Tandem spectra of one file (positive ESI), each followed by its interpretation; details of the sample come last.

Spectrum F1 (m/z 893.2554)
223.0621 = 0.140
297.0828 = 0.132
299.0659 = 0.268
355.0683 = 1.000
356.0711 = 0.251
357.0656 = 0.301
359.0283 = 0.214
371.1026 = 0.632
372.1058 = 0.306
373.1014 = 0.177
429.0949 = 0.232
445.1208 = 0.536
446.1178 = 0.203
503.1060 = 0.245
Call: Reads as siloxane background ion. This scan alone may not settle the call. (p = 0.93). Retention time: 408 s.

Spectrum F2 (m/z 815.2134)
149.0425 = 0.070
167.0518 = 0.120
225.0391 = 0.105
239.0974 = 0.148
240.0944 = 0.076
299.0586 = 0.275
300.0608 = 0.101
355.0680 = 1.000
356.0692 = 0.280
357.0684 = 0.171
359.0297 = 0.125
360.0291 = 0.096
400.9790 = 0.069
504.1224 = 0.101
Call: Reads as siloxane background ion. (p = 0.95). Retention time: 409 s.

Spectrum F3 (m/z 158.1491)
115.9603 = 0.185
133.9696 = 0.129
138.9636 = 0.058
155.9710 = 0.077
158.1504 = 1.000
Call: Reads as inorganic or metal-containing ion. This scan alone may not settle the call. (p = 0.73). Retention time: 418 s.

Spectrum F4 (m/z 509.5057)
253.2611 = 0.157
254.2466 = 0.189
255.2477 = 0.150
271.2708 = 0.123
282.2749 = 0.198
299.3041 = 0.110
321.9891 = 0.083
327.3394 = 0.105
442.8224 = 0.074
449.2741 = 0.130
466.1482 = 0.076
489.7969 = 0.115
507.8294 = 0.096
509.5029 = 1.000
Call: Composition C32H65N2O2+; not identified further. This scan alone may not settle the call. Retention time: 423 s.

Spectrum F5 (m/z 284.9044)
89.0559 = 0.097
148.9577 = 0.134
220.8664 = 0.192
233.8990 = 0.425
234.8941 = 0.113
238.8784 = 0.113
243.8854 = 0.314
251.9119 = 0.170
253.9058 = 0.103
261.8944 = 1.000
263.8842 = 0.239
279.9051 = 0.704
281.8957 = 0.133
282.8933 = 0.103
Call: Reads as inorganic or metal-containing ion. (p = 0.80). Retention time: 423 s.

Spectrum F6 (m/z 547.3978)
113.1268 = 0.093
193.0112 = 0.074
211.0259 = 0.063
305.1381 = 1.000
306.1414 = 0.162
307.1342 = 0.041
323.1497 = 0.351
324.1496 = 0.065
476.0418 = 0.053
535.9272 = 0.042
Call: Likely formula C33H54O6 ([M+H]+, ion C33H55O6+). This scan alone may not settle the call. (p = 0.85). Retention time: 431 s.
Candidates for C33H54O6 [M+H]+, with the chance of each: Tris(2-ethylhexyl)trimellitate, CCCCC(CC)COC(=O)c1ccc(C(=O)OCC(CC)CCCC)c(C(=O)OCC(CC)CCCC)c1 0.19 | trioctyl benzene-1,2,4-tricarboxylate, CCCCCCCCOC(=O)c1ccc(C(=O)OCCCCCCCC)c(C(=O)OCCCCCCCC)c1 0.16 | CCCCCC(C)COC(=O)c1ccc(C(=O)OCCC(C)CCCC)c(C(=O)OCCCCC(C)CC)c1 0.05 | tris(2-methylheptyl) benzene-1,2,4-tricarboxylate, CCCCCC(C)COC(=O)c1ccc(C(=O)OCC(C)CCCCC)c(C(=O)OCC(C)CCCCC)c1 0.04 | other 0.56
Fragment ions: m/z 323.1497 C17H23O6+ | m/z 305.1381 C17H21O5+ | m/z 193.0112 C9H5O5+

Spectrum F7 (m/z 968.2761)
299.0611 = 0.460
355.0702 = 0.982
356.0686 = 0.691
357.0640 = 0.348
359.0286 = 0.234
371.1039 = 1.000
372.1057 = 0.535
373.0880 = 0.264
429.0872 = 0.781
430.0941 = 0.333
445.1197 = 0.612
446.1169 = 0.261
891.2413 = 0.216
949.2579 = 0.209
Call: Reads as siloxane background ion. (p = 0.95). Retention time: 436 s.

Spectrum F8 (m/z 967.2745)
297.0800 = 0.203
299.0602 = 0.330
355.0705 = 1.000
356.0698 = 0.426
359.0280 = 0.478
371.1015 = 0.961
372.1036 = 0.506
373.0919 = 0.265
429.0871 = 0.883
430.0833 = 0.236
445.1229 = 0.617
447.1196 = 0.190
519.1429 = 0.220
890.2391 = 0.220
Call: Reads as siloxane background ion. (p = 0.95). Retention time: 437 s.

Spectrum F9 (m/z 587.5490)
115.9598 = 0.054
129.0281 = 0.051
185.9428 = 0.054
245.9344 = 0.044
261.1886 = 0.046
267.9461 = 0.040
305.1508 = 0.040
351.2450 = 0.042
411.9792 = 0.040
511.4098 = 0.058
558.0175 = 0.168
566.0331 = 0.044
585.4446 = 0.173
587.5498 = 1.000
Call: Composition C36H72N2NaO2+; not identified further. This ion alone may not settle the call. Retention time: 443 s.

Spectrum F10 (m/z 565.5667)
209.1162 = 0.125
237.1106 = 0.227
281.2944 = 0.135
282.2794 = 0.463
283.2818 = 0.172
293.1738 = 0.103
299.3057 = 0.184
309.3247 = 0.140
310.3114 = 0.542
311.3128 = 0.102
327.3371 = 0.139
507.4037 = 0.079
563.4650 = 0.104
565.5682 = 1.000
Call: [M+H]+ of C36H72N2O2; probably N-[2-(hexadecanoylamino)ethyl]octadecanamide, CCCCCCCCCCCCCCCCCC(=O)NCCNC(=O)CCCCCCCCCCCCCCC or a near isomer. Likely class: Fatty Acyls. (p = 0.74). Retention time: 444 s.
Candidates for C36H72N2O2 [M+H]+, with the chance of each: N-[2-(hexadecanoylamino)ethyl]octadecanamide, CCCCCCCCCCCCCCCCCC(=O)NCCNC(=O)CCCCCCCCCCCCCCC 0.74 | other 0.26
Fragment ions: m/z 565.5682 precursor | m/z 327.3371 C20H43N2O+ | m/z 310.3114 C20H40NO+ | m/z 309.3247 C20H41N2+ | m/z 299.3057 C18H39N2O+ | m/z 282.2794 C18H36NO+ | m/z 281.2944 C18H37N2+

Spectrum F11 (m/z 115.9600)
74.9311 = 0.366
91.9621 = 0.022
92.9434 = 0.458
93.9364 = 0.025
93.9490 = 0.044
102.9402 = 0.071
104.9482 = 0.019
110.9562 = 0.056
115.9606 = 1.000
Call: Reads as inorganic or metal-containing ion. (p = 0.80). Retention time: 448 s.

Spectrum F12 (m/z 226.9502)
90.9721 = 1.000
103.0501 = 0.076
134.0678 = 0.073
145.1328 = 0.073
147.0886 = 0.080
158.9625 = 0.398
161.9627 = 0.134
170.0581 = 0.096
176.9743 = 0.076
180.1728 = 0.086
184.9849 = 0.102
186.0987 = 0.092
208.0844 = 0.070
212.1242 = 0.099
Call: Reads as salt cluster ion (C3HO4F3Na3+). This scan alone may not settle the call. (p = 0.95). Retention time: 450 s.

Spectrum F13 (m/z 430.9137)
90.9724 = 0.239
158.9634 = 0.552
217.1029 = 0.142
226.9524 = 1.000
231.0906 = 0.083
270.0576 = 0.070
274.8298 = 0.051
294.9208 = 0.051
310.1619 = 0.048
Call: Reads as inorganic or metal-containing ion. (p = 0.80). Retention time: 450 s.

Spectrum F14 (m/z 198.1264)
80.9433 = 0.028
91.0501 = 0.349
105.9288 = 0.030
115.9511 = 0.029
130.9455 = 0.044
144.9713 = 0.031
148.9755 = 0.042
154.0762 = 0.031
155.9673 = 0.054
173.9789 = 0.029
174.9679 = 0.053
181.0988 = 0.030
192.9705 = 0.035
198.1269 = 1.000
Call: Composition C14H16N+; not identified further. This scan alone may not settle the call. Retention time: 451 s.

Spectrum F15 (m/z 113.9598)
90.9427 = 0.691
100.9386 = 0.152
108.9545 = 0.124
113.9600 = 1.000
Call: Reads as inorganic or metal-containing ion. (p = 0.80). Retention time: 452 s.

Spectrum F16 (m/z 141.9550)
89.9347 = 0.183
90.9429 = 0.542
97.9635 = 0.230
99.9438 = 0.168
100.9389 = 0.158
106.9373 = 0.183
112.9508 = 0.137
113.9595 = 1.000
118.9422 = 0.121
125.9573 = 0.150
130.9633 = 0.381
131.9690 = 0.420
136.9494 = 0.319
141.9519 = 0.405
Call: Reads as inorganic or metal-containing ion. (p = 0.80). Retention time: 455 s.

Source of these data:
Species: Homo sapiens
Instrument: maXis
This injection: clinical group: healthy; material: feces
Study: DrugMetabolism
